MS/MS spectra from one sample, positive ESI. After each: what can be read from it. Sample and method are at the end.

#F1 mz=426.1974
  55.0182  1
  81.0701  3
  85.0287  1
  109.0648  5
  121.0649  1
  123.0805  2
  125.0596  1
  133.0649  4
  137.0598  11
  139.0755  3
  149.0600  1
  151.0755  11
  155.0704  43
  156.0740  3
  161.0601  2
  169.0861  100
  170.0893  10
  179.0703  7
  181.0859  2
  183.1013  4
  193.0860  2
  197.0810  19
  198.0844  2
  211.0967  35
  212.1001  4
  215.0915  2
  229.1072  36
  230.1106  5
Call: Ion C17H32NO11+, likely [M+NH4]+ of C17H28O11; structure open. RT = 1.1 min.
Annotated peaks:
- 109.0648 C7H9O+
- 133.0649 C9H9O+
- 137.0598 C8H9O2+
- 151.0755 C9H11O2+
- 155.0704 C8H11O3+
- 169.0861 C9H13O3+
- 179.0703 C10H11O3+
- 197.0810 C10H13O4+
- 211.0967 C11H15O4+
- 229.1072 C11H17O5+

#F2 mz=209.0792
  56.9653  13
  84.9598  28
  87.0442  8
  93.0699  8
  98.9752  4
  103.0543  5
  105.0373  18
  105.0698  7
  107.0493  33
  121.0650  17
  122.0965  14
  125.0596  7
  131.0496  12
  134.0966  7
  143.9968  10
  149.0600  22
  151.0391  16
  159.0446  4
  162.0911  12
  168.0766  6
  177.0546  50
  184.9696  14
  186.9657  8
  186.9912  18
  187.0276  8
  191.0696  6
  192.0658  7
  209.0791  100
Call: Precursor loses H2O to 191.0696. By mass alone: 168.0766 C7H10N3O2+, 105.0698 C8H9+, 103.0543 C8H7+, 93.0699 C7H9+, 87.0442 C4H7O2+. RT = 0.8 min

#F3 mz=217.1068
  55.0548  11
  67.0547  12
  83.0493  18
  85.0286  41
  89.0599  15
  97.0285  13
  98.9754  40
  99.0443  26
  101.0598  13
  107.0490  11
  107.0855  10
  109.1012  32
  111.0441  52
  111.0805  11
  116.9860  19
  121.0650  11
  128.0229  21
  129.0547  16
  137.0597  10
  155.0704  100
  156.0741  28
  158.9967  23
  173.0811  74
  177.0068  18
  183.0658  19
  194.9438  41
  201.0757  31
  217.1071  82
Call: Ion formula probably C10H17O5+. RT = 0.8 min.
Annotated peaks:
- 55.0548 C4H7+
- 67.0547 C5H7+
- 83.0493 C5H7O+
- 85.0286 C4H5O2+
- 89.0599 C4H9O2+
- 97.0285 C5H5O2+
- 99.0443 C5H7O2+
- 101.0598 C5H9O2+
- 107.0490 C7H7O+
- 107.0855 C8H11+
- 109.1012 C8H13+
- 111.0441 C6H7O2+
- 111.0805 C7H11O+
- 121.0650 C8H9O+ (loss of C2H8O4)
- 129.0547 C6H9O3+ (loss of C4H8O2)
- 137.0597 C8H9O2+ (loss of C2H8O3)
- 155.0704 C8H11O3+ (loss of C2H6O2)
- 173.0811 C8H13O4+ (loss of C2H4O)
- 183.0658 C9H11O4+ (loss of CH6O)
- 201.0757 C9H13O5+ (loss of CH4)
- 217.1071 C10H17O5+ precursor

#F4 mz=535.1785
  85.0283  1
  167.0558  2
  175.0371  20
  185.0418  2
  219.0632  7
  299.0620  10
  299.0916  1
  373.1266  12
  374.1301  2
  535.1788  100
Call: Ion C24H32NaO12+, likely [M+Na]+ of C24H32O12; structure open. RT = 1.1 min.
Annotated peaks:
- 85.0283 C4H5O2+
- 167.0558 C5H11O6+
- 175.0371 C8H8NaO3+
- 185.0418 C6H10NaO5+
- 219.0632 C10H12NaO4+
- 299.0620 C9H15O11+
- 299.0916 C17H15O5+
- 373.1266 C18H22NaO7+
- 535.1788 C24H32NaO12+ precursor

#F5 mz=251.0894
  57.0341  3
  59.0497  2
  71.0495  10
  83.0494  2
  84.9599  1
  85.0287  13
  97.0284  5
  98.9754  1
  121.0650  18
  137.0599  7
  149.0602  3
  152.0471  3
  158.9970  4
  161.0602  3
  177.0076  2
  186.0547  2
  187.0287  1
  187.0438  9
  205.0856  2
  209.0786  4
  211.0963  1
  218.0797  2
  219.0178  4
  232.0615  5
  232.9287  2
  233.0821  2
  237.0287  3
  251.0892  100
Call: Ion C11H16NaO5+, likely [M+Na]+ of C11H16O5; structure open. Another ion of the same compound would help confirm this. RT = 1.0 min.
Annotated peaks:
- 57.0341 C3H5O+
- 59.0497 C3H7O+
- 71.0495 C4H7O+
- 83.0494 C5H7O+
- 85.0287 C4H5O2+
- 97.0284 C5H5O2+
- 121.0650 C8H9O+
- 137.0599 C8H9O2+
- 149.0602 C9H9O2+
- 152.0471 C8H8O3+•
- 161.0602 C10H9O2+ (loss of CH7NaO3)
- 209.0786 C9H14NaO4+ (loss of C2H2O)
- 211.0963 C11H15O4+ (loss of HNaO)
- 251.0892 C11H16NaO5+ precursor

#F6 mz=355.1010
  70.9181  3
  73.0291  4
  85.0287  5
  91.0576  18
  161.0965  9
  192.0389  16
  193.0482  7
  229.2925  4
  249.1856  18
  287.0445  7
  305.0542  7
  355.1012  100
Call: Ion formula probably C14H20NaO9+. This scan alone may not settle the call. RT = 0.8 min

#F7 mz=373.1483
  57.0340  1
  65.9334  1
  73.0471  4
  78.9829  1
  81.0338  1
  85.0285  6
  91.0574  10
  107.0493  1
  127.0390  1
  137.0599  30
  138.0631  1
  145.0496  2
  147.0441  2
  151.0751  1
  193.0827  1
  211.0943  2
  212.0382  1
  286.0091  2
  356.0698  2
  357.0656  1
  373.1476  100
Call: Ion C17H25O9+, likely [M+H]+ of C17H24O9; structure open. RT = 1.0 min.
Annotated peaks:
- 85.0285 C4H5O2+
- 127.0390 C6H7O3+
- 137.0599 C8H9O2+
- 145.0496 C6H9O4+
- 147.0441 C9H7O2+
- 373.1476 C17H25O9+ precursor

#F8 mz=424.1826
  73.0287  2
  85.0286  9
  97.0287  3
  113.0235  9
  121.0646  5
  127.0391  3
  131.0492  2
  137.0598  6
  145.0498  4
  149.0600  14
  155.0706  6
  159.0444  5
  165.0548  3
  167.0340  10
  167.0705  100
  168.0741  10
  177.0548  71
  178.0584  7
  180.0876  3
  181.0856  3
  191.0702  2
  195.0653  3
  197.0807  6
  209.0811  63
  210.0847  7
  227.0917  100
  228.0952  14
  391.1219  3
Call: Tentatively COc1cc(C(O)C(CO)OC2OC(CO)C(O)C(O)C2O)cc(OC)c1O or a related isomer (C17H26O11, [M+NH4]+). RT = 0.4 min.
Candidates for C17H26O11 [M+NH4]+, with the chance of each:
- COc1cc(C(O)C(O)CO)cc(OC)c1OC1OC(CO)C(O)C(O)C1O 15%
- COc1cc(C(O)C(CO)OC2OC(CO)C(O)C(O)C2O)cc(OC)c1O 13%
- COc1cc(C(OC2OC(CO)C(O)C(O)C2O)C(O)CO)cc(OC)c1O 12%
- COc1cc(C(O)C(O)COC2OC(CO)C(O)C(O)C2O)cc(OC)c1O 3%
- something else 57%
Annotated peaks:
- 85.0286 C4H5O2+
- 113.0235 C5H5O3+
- 121.0646 C8H9O+
- 137.0598 C8H9O2+
- 149.0600 C9H9O2+
- 155.0706 C8H11O3+
- 159.0444 C10H7O2+
- 167.0340 C8H7O4+
- 167.0705 C9H11O3+
- 177.0548 C10H9O3+
- 197.0807 C10H13O4+
- 209.0811 C11H13O4+
- 227.0917 C11H15O5+

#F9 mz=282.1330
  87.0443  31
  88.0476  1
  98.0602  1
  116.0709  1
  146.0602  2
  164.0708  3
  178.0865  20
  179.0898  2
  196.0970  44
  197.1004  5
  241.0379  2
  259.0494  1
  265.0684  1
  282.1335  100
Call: Tentatively Sanfetrinem, COC1CCCC2C1=C(C(=O)O)N1C(=O)C(C(C)O)C21 (C14H19NO5, [M+H]+). RT = 0.8 min.
Candidates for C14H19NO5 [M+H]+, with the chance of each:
- Sanfetrinem, COC1CCCC2C1=C(C(=O)O)N1C(=O)C(C(C)O)C21 52%
- COC1CCC2C(=C(C(=O)O)N3C(=O)C(C(C)O)C23)C1 8%
- something else 40%
Annotated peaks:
- 87.0443 C4H7O2+
- 146.0602 C9H8NO+
- 164.0708 C9H10NO2+
- 178.0865 C10H12NO2+
- 196.0970 C10H14NO3+ (loss of C4H6O2)
- 282.1335 C14H20NO5+ precursor

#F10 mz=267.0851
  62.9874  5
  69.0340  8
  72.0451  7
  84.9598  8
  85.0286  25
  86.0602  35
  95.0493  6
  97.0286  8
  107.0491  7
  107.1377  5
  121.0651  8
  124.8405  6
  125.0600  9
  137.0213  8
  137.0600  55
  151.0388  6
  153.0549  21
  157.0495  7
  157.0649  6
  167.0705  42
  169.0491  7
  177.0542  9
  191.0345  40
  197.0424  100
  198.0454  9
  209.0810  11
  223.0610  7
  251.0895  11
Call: By mass alone: 153.0549 C8H9O3+, 125.0600 C7H9O2+, 121.0651 C8H9O+, 97.0286 C5H5O2+, 86.0602 C4H8NO+, 85.0286 C4H5O2+, 72.0451 C3H6NO+, 69.0340 C4H5O+. RT = 0.9 min

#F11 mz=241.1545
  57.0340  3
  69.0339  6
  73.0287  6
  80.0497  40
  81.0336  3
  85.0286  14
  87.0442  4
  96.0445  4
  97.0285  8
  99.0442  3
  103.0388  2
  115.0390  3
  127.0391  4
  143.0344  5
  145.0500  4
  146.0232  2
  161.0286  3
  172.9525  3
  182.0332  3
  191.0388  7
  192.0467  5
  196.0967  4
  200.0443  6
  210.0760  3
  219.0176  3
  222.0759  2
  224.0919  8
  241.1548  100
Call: Ion formula probably C12H21N2O3+. RT = 0.3 min.
Candidates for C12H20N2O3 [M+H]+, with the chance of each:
- Pirbuterol, CC(C)(C)NCC(O)c1ccc(O)c(CO)n1 11%
- something else 89%
Annotated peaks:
- 57.0340 C3H5O+
- 69.0339 C4H5O+
- 73.0287 C3H5O2+
- 80.0497 C5H6N+
- 81.0336 C5H5O+
- 85.0286 C4H5O2+
- 87.0442 C4H7O2+
- 96.0445 C5H6NO+
- 97.0285 C5H5O2+
- 99.0442 C5H7O2+
- 103.0388 C4H7O3+
- 115.0390 C5H7O3+
- 127.0391 C6H7O3+
- 196.0967 C10H14NO3+ (loss of C2H7N)
- 241.1548 C12H21N2O3+ precursor

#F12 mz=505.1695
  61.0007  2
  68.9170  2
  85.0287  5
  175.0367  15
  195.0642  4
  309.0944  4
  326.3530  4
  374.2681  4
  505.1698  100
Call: Ion C23H30NaO11+, likely [M+Na]+ of C23H30O11; structure open. This scan alone may not settle the call. RT = 0.9 min.
Candidates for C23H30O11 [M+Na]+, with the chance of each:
- COc1cc(C(CO)C(O)c2ccc(OC3OC(CO)C(O)C(O)C3O)c(OC)c2)ccc1O 12%
- something else 88%
Annotated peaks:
- 85.0287 C4H5O2+
- 175.0367 C8H8NaO3+
- 195.0642 C10H11O4+
- 309.0944 C13H18NaO7+
- 505.1698 C23H30NaO11+ precursor

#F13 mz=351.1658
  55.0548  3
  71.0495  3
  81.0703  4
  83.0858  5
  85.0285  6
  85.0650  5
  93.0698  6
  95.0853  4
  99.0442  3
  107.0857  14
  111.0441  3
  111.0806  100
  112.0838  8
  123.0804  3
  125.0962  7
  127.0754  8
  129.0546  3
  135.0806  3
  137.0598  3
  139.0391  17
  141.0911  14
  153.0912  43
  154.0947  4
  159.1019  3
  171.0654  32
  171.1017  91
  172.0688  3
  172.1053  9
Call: Ion C15H27O9+, likely [M+H]+ of C15H26O9; structure open. RT = 0.7 min.
Annotated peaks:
- 81.0703 C6H9+
- 83.0858 C6H11+
- 85.0285 C4H5O2+
- 85.0650 C5H9O+
- 93.0698 C7H9+
- 107.0857 C8H11+
- 111.0806 C7H11O+
- 125.0962 C8H13O+
- 127.0754 C7H11O2+
- 139.0391 C7H7O3+
- 141.0911 C8H13O2+
- 153.0912 C9H13O2+
- 171.0654 C8H11O4+
- 171.1017 C9H15O3+

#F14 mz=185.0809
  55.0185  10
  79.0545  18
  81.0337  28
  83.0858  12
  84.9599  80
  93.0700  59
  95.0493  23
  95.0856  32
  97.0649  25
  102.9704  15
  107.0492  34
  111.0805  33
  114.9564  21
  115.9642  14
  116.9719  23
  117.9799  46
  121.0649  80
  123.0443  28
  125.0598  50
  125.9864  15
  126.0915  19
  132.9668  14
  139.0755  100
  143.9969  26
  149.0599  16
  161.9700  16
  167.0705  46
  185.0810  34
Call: Ion C9H13O4+, likely [M+H]+ of C9H12O4; structure open. RT = 0.9 min.
Annotated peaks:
- 55.0185 C3H3O+
- 79.0545 C6H7+
- 81.0337 C5H5O+
- 83.0858 C6H11+
- 93.0700 C7H9+ (loss of C2H4O4)
- 95.0493 C6H7O+ (loss of C3H6O3)
- 95.0856 C7H11+ (loss of C2H2O4)
- 97.0649 C6H9O+ (loss of C3H4O3)
- 107.0492 C7H7O+ (loss of C2H6O3)
- 111.0805 C7H11O+ (loss of C2H2O3)
- 121.0649 C8H9O+ (loss of CH2O2 + H2O)
- 123.0443 C7H7O2+ (loss of C2H6O2)
- 125.0598 C7H9O2+ (loss of C2H4O2)
- 139.0755 C8H11O2+ (loss of CH2O2)
- 149.0599 C9H9O2+ (loss of 2 H2O)
- 167.0705 C9H11O3+ (loss of H2O)
- 185.0810 C9H13O4+ precursor

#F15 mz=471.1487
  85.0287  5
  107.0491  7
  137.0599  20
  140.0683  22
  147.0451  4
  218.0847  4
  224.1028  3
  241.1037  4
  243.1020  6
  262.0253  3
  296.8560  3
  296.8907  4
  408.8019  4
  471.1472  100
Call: Precursor loses C12H20O10 to 147.0451. By mass alone: 85.0287 C4H5O2+. RT = 0.7 min

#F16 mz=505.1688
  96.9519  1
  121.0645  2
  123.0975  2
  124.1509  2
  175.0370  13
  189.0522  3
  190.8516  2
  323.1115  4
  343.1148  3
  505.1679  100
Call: Ion formula probably C23H30NaO11+. This scan alone may not settle the call. RT = 1.2 min.
Annotated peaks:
- 121.0645 C8H9O+
- 175.0370 C8H8NaO3+
- 189.0522 C9H10NaO3+
- 343.1148 C17H20NaO6+
- 505.1679 C23H30NaO11+ precursor

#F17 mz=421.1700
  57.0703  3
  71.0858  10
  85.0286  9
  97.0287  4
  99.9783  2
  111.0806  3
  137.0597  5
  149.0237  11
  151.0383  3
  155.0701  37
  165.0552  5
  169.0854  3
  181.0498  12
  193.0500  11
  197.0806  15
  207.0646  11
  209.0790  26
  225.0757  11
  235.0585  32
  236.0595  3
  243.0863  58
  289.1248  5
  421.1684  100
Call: By mass alone: 97.0287 C5H5O2+, 85.0286 C4H5O2+, 71.0858 C5H11+, 57.0703 C4H9+. RT = 0.9 min

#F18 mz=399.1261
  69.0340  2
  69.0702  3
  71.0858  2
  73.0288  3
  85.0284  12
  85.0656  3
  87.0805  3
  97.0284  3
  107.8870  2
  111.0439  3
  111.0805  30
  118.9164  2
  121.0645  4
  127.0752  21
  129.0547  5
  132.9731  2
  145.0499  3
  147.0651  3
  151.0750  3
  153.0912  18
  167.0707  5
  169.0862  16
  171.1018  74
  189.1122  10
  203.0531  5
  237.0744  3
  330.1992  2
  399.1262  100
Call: Candidate ion formulas, none certain: C22H23O5S+, score 0.64; C16H24NaO10+, score 0.34. Top candidate: [M+H]+ of C22H22O5S. Under C22H23O5S+: fragments: 237.0744 C16H13S+, 203.0531 C12H11OS+, 171.1018 C9H15O3+, 169.0862 C9H13O3+, 167.0707 C9H11O3+, 153.0912 C9H13O2+, 147.0651 C6H11O4+, 145.0499 C6H9O4+, 129.0547 C6H9O3+, 127.0752 C7H11O2+, 121.0645 C8H9O+, 111.0805 C7H11O+, 111.0439 C6H7O2+, 97.0284 C5H5O2+, 85.0284 C4H5O2+, 69.0702 C5H9+. RT = 0.9 min

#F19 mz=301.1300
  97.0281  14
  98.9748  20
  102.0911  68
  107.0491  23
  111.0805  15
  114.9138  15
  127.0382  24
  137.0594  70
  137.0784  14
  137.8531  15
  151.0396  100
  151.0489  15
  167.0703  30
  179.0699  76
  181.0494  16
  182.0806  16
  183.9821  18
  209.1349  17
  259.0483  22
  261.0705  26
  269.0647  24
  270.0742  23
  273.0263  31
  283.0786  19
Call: Candidate ion formulas, none certain: C15H17N4O3+, score 0.61. Top candidate: [M+H]+ of C15H16N4O3. Under C15H17N4O3+: fragment formulas: 182.0806 C9H12NO3+, 179.0699 C10H11O3+, 167.0703 C9H11O3+, 151.0396 C8H7O3+, 137.0594 C8H9O2+, 127.0382 C6H7O3+, 111.0805 C7H11O+, 107.0491 C7H7O+, 102.0911 C5H12NO+, 97.0281 C5H5O2+. RT = 0.9 min

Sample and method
Acquired on: Q Exactive
Study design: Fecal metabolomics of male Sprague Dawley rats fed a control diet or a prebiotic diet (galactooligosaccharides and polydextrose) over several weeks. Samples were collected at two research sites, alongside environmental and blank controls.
This injection: run type: medium control; material: bedding
Dataset: ONR RatStudy
Keywords: Sleep Deprivation
